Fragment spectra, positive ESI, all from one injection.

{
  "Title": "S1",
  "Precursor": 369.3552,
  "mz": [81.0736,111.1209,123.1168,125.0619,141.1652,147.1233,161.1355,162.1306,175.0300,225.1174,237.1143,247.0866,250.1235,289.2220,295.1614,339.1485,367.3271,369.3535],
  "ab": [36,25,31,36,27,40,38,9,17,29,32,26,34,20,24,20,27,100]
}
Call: Ion formula probably C27H45+. This scan alone may not settle the call. tR 566 s.

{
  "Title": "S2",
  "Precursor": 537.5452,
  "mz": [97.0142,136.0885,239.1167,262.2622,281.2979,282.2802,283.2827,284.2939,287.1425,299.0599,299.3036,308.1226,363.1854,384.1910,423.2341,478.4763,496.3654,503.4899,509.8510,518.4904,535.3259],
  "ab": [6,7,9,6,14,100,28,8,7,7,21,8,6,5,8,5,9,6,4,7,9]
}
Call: [M+H]+ of C34H68N2O2; a weak lead is N-[2-(hexadecanoylamino)ethyl]hexadecanamide, CCCCCCCCCCCCCCCC(=O)NCCNC(=O)CCCCCCCCCCCCCCC or something close to it. (p = 0.51). tR 542 s.
Peak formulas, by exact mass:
  m/z 284.2939 C18H38NO+
  m/z 282.2802 C18H36NO+
  m/z 281.2979 C18H37N2+
Possible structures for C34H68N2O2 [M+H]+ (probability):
  N-[2-(hexadecanoylamino)ethyl]hexadecanamide, CCCCCCCCCCCCCCCC(=O)NCCNC(=O)CCCCCCCCCCCCCCC: 0.39
  not listed: 0.61

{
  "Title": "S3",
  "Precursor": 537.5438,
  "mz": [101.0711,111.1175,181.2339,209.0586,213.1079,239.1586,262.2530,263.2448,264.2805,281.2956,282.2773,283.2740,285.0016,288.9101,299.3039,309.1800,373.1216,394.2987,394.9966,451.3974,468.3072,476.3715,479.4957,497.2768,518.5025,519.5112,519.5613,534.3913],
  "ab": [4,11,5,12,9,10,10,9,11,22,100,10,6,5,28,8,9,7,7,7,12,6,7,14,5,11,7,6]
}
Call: [M+H]+ of C34H68N2O2; a weak lead is N-[2-(hexadecanoylamino)ethyl]hexadecanamide, CCCCCCCCCCCCCCCC(=O)NCCNC(=O)CCCCCCCCCCCCCCC or something close to it. This scan alone may not settle the call. (p = 0.68). tR 543 s.
Peak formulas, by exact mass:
  m/z 479.4957 C31H63N2O+ (loss of C3H6O)
  m/z 299.3039 C18H39N2O+
  m/z 283.2740 C17H35N2O+
  m/z 282.2773 C18H36NO+
  m/z 281.2956 C18H37N2+
  m/z 262.2530 C18H32N+
  m/z 111.1175 C8H15+
  m/z 101.0711 C4H9N2O+
Possible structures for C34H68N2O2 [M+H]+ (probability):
  N-[2-(hexadecanoylamino)ethyl]hexadecanamide, CCCCCCCCCCCCCCCC(=O)NCCNC(=O)CCCCCCCCCCCCCCC: 0.68
  not listed: 0.32

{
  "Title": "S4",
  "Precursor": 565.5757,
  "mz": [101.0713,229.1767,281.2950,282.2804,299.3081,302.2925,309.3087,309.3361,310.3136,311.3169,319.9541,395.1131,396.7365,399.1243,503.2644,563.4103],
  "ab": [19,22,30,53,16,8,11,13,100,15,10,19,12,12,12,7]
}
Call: [M+H]+ of C36H72N2O2; a weak lead is N-[2-(hexadecanoylamino)ethyl]octadecanamide, CCCCCCCCCCCCCCCCCC(=O)NCCNC(=O)CCCCCCCCCCCCCCC or something close to it. This scan alone may not settle the call. (p = 0.68). tR 545 s.
Peak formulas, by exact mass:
  m/z 310.3136 C20H40NO+
  m/z 299.3081 C18H39N2O+
  m/z 282.2804 C18H36NO+
  m/z 281.2950 C18H37N2+
  m/z 101.0713 C4H9N2O+
Possible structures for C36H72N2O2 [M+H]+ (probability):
  N-[2-(hexadecanoylamino)ethyl]octadecanamide, CCCCCCCCCCCCCCCCCC(=O)NCCNC(=O)CCCCCCCCCCCCCCC: 0.68
  not listed: 0.32

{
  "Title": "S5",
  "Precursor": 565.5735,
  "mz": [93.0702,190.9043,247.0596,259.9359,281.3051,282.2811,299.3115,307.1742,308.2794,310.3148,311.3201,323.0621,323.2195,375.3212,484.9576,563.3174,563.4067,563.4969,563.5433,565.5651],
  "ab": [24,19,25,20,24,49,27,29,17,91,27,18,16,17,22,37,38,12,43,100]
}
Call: Ion formula C36H73N2O2+; adduct and structure open. This scan alone may not settle the call. tR 547 s.

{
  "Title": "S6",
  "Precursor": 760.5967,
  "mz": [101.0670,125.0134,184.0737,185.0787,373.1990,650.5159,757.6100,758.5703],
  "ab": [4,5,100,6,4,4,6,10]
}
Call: Likely formula C42H82NO8P ([M+H]+, ion C42H83NO8P+). (p = 0.90). tR 542 s.
Peak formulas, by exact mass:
  m/z 650.5159 C35H73NO7P+ (loss of C7H10O)
  m/z 184.0737 C5H15NO4P+

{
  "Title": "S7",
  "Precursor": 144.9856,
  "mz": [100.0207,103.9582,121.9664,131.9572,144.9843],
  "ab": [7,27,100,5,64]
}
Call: Ion formula probably C5H2N2NaS+. This scan alone may not settle the call. Much of the strong signal is not assigned to this ion. tR 557 s.

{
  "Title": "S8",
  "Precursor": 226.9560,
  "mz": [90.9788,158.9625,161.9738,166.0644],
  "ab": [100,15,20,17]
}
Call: Probably not a sample metabolite as such: salt cluster ion, C3HO4F3Na3+. This scan alone may not settle the call. (p = 0.94). tR 597 s.

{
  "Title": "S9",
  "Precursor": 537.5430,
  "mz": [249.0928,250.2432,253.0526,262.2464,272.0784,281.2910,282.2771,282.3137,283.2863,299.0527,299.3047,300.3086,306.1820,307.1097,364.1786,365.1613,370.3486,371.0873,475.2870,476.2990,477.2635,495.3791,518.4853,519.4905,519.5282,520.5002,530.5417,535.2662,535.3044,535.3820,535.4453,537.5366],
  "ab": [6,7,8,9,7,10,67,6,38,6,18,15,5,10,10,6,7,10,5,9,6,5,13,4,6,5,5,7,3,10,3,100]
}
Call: Ion formula probably C34H69N2O2+. This scan alone may not settle the call. tR 544 s.

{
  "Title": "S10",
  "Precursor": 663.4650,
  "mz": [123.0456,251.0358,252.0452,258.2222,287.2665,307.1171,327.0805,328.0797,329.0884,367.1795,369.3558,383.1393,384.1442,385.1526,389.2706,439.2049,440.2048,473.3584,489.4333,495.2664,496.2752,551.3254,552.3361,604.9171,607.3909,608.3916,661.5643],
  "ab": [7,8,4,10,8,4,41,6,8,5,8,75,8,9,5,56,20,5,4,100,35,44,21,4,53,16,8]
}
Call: [M+H]+ of C42H63O4P, probably Tris(2,4-di-tert-butylphenyl)phosphate, CC(C)(C)c1ccc(OP(=O)(Oc2ccc(C(C)(C)C)cc2C(C)(C)C)Oc2ccc(C(C)(C)C)cc2C(C)(C)C)c(C(C)(C)C)c1. (p = 0.81). tR 575 s.
Peak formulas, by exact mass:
  m/z 607.3909 C38H56O4P+ (loss of C4H8)
  m/z 551.3254 C34H48O4P+ (loss of C8H16)
  m/z 495.2664 C30H40O4P+ (loss of C12H24)
  m/z 439.2049 C26H32O4P+
  m/z 383.1393 C22H24O4P+
  m/z 369.3558 C27H45+
Possible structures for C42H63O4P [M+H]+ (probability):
  Tris(2,4-di-tert-butylphenyl)phosphate, CC(C)(C)c1ccc(OP(=O)(Oc2ccc(C(C)(C)C)cc2C(C)(C)C)Oc2ccc(C(C)(C)C)cc2C(C)(C)C)c(C(C)(C)C)c1: 0.81
  not listed: 0.19

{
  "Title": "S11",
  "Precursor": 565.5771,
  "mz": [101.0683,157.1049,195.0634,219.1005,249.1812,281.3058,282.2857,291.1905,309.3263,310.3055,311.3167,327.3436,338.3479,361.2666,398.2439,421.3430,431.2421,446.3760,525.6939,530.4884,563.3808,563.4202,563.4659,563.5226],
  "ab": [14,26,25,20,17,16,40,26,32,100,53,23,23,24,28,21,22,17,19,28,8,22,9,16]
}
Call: Ion formula C36H73N2O2+; adduct and structure open. This scan alone may not settle the call. Much of the strong signal is not assigned to this ion. tR 544 s.

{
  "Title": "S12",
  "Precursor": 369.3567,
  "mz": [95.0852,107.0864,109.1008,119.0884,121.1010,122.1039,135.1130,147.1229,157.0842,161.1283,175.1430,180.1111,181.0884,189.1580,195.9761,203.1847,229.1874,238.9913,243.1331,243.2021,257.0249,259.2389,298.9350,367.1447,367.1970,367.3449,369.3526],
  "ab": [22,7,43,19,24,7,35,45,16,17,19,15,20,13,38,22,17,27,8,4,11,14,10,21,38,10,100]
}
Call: Ion formula probably C27H45+. This scan alone may not settle the call. Much of the strong signal is not assigned to this ion. tR 565 s.

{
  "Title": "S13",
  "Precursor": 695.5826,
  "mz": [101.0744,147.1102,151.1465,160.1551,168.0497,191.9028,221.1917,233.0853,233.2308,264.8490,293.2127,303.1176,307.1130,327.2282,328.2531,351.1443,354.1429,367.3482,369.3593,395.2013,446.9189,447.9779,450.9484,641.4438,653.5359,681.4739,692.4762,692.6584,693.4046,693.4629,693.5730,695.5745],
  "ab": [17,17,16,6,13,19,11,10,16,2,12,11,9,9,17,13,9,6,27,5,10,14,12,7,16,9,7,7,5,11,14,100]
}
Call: Neutral losses: C3H6 to 653.5359. By mass alone: 160.1551 C6H18N5+. tR 537 s.

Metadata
Source: Homo sapiens
MS platform: maXis
Preparation in this study: Extraction followed a lab SOP for saliva extraction; LC-MS/MS on a maXis instrument.
Study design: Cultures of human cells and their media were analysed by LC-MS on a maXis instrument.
Method: maXis
Material: cell culture
Data set: Human cell cultures
